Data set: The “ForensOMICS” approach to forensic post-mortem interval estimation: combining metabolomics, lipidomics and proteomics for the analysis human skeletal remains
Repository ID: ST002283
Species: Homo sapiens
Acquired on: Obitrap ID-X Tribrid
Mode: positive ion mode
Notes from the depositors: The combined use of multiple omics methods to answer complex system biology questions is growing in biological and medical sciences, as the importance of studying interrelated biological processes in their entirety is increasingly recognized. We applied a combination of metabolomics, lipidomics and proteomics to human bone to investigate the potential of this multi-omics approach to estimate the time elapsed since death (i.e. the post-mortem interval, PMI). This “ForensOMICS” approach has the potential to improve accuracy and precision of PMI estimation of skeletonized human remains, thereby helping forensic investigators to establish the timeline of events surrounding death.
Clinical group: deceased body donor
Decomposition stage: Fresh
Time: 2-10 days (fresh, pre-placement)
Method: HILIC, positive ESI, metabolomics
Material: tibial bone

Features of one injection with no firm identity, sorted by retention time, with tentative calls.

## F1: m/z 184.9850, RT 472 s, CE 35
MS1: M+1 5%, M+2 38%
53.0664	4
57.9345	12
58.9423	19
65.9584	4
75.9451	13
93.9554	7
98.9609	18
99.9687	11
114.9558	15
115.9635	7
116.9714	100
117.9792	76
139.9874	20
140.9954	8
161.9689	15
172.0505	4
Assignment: Reads as inorganic or metal-containing ion.

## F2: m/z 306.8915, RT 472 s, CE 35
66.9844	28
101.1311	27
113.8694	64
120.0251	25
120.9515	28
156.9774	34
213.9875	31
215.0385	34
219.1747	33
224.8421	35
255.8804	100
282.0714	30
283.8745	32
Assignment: Reads as inorganic or metal-containing ion. A better scan would help confirm this.

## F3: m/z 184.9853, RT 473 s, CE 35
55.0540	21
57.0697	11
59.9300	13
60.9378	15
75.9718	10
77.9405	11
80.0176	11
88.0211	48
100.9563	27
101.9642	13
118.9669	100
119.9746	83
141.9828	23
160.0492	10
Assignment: Reads as inorganic or metal-containing ion.

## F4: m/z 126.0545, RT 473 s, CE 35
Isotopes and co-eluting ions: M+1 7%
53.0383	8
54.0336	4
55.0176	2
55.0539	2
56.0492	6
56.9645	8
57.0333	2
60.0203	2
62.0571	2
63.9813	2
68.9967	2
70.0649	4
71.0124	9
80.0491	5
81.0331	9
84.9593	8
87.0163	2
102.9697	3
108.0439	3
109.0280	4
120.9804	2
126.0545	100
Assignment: Ion C6H8NO2+, likely [M+H]+ of C6H7NO2; structure open.
Candidates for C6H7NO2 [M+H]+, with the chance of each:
7-methyl-4H-1,4-oxazepin-5-one, CC1=CC(=O)NC=CO1: 0.09
2-methyl-4H-1,4-oxazepin-5-one, CC1=CNC(=O)C=CO1: 0.06
Cc1occc(=O)c1N (in silico): 0.04
2-methyl-1,4-oxazepin-6-ol, CC1=CN=CC(O)=CO1: 0.03
Cc1c(N)occc1=O (in silico): 0.03
other: 0.75
Peak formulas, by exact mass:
126.0545: precursor
109.0280: C6H5O2+ loss of NH3
108.0439: C6H6NO+ loss of H2O
81.0331: C5H5O+ loss of CH3NO
80.0491: C5H6N+ loss of CH2O2
71.0124: C3H3O2+ loss of C3H5N
70.0649: C4H8N+ loss of C2O2
68.9967: C3HO2+ loss of C3H7N
57.0333: C3H5O+ loss of C3H3NO
56.0492: C3H6N+ loss of C3H2O2
55.0539: C4H7+ loss of C2HNO2
55.0176: C3H3O+ loss of C3H5NO
54.0336: C3H4N+ loss of C3H4O2
53.0383: C4H5+ loss of C2H3NO2

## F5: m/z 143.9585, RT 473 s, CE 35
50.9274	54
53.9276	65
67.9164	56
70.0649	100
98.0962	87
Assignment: Reads as inorganic or metal-containing ion. A better scan would help confirm this. The spectrum may be mixed.

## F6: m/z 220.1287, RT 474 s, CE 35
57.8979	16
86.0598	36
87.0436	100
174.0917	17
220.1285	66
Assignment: Tentative composition C8H18N3O4+.
Peak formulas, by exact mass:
220.1285: precursor
87.0436: C4H7O2+
86.0598: C4H8NO+

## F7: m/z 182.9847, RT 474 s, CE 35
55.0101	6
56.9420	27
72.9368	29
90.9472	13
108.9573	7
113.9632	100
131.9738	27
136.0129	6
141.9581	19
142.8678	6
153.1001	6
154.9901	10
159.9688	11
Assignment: Reads as inorganic or metal-containing ion.

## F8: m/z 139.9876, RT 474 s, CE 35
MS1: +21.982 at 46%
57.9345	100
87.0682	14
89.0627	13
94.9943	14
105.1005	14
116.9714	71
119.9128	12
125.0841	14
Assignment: Reads as inorganic or metal-containing ion.

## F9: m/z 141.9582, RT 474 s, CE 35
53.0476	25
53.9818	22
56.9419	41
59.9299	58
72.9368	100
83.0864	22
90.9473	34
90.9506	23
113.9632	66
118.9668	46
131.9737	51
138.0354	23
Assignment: Reads as inorganic or metal-containing ion.

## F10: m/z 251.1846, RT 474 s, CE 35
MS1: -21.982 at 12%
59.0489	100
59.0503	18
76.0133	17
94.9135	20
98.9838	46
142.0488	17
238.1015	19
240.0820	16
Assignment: Tentative composition C12H27O5+. A better scan would help confirm this. Some main peaks are unassigned, so the spectrum may be mixed.

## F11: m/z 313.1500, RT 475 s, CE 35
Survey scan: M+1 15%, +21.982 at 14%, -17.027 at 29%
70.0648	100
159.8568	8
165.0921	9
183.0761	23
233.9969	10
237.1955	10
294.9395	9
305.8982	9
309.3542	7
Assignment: Ion C13H21N4O5+, likely [M+H]+ of C13H20N4O5; structure open. A better scan would help confirm this.
Peak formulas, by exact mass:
183.0761: C8H11N2O3+
70.0648: C4H8N+

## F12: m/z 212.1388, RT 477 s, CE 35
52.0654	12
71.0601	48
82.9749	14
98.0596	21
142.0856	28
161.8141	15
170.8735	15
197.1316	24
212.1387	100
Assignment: Ion formula C10H18N3O2+; adduct and structure open. A better scan would help confirm this.
Peak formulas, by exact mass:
212.1387: precursor
142.0856: C7H12NO2+ loss of C3H6N2
98.0596: C5H8NO+
71.0601: C3H7N2+

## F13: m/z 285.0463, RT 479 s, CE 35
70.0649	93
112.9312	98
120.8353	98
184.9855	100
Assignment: Reads as inorganic or metal-containing ion.

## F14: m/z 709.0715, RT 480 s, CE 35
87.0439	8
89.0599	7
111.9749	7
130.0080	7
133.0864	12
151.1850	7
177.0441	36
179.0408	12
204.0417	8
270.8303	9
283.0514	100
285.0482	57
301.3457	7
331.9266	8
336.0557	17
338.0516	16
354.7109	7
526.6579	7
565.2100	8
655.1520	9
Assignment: Not annotated.

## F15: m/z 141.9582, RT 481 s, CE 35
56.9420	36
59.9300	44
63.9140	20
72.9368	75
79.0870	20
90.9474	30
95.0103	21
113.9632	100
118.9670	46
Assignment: Reads as inorganic or metal-containing ion.

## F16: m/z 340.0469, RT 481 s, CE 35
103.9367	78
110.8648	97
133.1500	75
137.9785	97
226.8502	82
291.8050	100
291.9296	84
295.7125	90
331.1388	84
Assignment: Reads as inorganic or metal-containing ion.

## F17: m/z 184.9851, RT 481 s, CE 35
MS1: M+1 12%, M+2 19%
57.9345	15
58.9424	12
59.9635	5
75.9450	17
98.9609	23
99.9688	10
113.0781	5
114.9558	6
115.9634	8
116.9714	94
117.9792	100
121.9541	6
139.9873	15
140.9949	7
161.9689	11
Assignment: Reads as inorganic or metal-containing ion.

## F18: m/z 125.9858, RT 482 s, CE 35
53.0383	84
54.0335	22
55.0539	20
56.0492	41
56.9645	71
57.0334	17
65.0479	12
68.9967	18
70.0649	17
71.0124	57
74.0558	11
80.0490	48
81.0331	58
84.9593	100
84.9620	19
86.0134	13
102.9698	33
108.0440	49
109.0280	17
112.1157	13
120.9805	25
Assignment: Unassigned. The spectrum may be mixed.

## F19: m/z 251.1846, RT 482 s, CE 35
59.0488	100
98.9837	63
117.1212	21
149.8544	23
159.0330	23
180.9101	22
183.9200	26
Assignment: Tentative composition C12H27O5+. A better scan would help confirm this. Some main peaks are unassigned, so the spectrum may be mixed.
